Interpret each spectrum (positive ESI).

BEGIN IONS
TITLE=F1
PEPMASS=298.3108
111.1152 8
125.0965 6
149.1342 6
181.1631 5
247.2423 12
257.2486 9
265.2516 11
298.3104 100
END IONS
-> Best ion formula, uncertain: C19H40NO+. Retention 10.3 min.

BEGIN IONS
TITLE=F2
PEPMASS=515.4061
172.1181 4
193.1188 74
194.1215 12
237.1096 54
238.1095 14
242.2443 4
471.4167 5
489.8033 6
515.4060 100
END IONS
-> Low-mass fragments fit 172.1181 C6H14N5O+. Formula candidates: C28H55N2O6+ (score 0.26, explains 69%). Retention 11.1 min.

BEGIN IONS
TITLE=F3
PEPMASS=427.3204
189.0912 100 C12H13O2+
190.0946 11
427.3194 54 C28H43O3+ (precursor)
END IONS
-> Best ion formula, uncertain: C28H43O3+. A better scan would help confirm this. Estimated probability 0.69. Retention 10.7 min.

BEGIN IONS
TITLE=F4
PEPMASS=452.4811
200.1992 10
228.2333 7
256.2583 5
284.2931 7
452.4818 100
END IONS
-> Best ion formula, uncertain: C30H62NO+. A better scan would help confirm this. Retention 12.3 min.

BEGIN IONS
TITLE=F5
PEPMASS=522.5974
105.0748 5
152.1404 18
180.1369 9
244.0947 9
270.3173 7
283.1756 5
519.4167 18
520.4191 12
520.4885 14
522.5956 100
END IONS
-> Best ion formula, uncertain: C36H76N+. Retention 11.8 min.

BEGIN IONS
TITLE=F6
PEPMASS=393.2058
116.0524 16 C5H10NS+
156.1389 6 C9H18NO+
172.1147 100 C9H18NS+
173.1166 14
174.1096 8
204.0871 37 C9H18NS2+
205.0905 4
264.0537 5 C10H18NOS3+
END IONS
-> Likely formula C18H36N2OS3 ([M+H]+, ion C18H37N2OS3+). Estimated probability 0.86. Retention 9.0 min.
Possible structures for C18H36N2OS3 [M+H]+ (probability): CCCCN(CCCC)C(=O)SSC(=S)N(CCCC)CCCC (in silico) 0.19 | none of these 0.81

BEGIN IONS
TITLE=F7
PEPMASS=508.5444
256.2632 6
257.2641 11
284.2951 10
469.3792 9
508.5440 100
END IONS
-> The ion is C34H70NO+. Retention 11.6 min.

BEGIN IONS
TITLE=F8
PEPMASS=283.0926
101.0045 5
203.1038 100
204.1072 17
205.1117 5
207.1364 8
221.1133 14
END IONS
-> Best ion formula, uncertain: C15H16NaO4+. Another ion of the same compound would help confirm this. Retention 3.2 min.

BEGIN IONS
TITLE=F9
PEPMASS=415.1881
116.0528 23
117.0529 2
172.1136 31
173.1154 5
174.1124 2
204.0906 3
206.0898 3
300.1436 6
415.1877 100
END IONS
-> Best ion formula, uncertain: C18H36N2NaOS3+. Another ion of the same compound would help confirm this. Retention 9.0 min.

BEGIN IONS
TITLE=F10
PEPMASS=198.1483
125.0616 5
135.1182 16
145.0979 4
163.1120 7 C11H15O+ (H2O + NH3 lost)
181.1225 100 C11H17O2+ (NH3 lost)
182.1273 29
END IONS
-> Best ion formula, uncertain: C11H20NO2+. This spectrum alone may not be enough to confirm it. Estimated probability 0.75. Retention 3.2 min.
Possible structures for C11H16O2 [M+NH4]+ (probability): Dihydroactinidiolide, CC1(C)CCCC2(C)OC(=O)C=C12 0.18 | none of these 0.82

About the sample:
Sample origin: Cyanobacteria
Mass spectrometer: maXis
Dataset: Cyanobacteria Plate 32 33 34
Keywords: cyanobacterial extracts
